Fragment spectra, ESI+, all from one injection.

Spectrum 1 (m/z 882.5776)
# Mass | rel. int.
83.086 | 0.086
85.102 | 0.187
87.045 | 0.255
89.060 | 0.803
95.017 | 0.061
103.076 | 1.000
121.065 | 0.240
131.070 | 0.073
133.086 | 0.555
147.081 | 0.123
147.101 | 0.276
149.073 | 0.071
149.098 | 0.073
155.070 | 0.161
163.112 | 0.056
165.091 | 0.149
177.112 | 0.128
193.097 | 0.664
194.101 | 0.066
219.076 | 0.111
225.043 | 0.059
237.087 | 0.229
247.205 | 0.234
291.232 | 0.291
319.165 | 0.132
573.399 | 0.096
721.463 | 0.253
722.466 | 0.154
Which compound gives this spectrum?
Best ion formula, uncertain: C44H84NO16+. Confidence 0.69. Retention time: 7.6 min.
Assigned peaks: m/z 83.086 C6H11+; m/z 85.102 C6H13+; m/z 87.045 C4H7O2+; m/z 89.060 C4H9O2+; m/z 103.076 C5H11O2+; m/z 121.065 C8H9O+; m/z 131.070 C6H11O3+; m/z 147.081 C10H11O+; m/z 147.101 C7H15O3+; m/z 163.112 C11H15O+; m/z 165.091 C10H13O2+; m/z 177.112 C8H17O4+; m/z 247.205 C17H27O+; m/z 291.232 C19H31O2+; m/z 573.399 C31H57O9+

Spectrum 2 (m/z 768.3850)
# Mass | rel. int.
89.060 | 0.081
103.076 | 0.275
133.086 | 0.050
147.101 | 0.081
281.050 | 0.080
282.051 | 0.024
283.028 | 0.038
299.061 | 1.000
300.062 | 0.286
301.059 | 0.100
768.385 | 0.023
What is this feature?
Likely siloxane background ion. Confidence 0.95. Retention time: 7.6 min.

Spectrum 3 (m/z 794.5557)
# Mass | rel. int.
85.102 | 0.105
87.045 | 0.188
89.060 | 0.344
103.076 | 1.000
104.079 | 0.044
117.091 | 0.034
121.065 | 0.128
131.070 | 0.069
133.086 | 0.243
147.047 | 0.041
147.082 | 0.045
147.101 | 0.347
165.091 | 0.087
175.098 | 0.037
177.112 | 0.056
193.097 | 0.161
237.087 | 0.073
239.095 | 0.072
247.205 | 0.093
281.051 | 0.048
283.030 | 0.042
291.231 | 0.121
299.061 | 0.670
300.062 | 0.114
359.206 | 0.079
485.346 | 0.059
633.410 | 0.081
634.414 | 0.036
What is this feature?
Small ions: 121.065 C8H9O+, 103.076 C5H11O2+, 89.060 C4H9O2+, 87.045 C4H7O2+, 85.102 C6H13+. No formula scored well. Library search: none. Retention time: 7.6 min.

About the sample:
Source: Homo sapiens
Instrument: Q Exactive
Preparation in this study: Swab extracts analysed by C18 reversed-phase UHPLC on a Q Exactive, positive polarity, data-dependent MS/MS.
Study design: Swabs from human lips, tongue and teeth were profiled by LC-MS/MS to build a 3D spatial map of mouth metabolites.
Method: C18 RP-UHPLC, Q Exactive, positive mode
Material: mouth swab
Project: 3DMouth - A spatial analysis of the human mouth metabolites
Keywords: Human, Swab, Mouth, Teeth
